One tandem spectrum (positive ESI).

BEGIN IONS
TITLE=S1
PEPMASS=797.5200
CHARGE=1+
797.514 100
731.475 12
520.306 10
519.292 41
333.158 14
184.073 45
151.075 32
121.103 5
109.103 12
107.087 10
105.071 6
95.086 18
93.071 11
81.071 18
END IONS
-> By mass alone: 105.071 C8H9+, 95.086 C7H11+, 81.071 C6H9+. Observed at 462 s.

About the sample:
Organism or sample type: Zea mays
Acquired on: Q-Exactive
Study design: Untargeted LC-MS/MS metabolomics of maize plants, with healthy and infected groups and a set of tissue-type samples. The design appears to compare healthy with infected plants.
This injection: method: Q-Exactive LC-MS/MS; health: infected
Data set: 3D-Maize I
MassIVE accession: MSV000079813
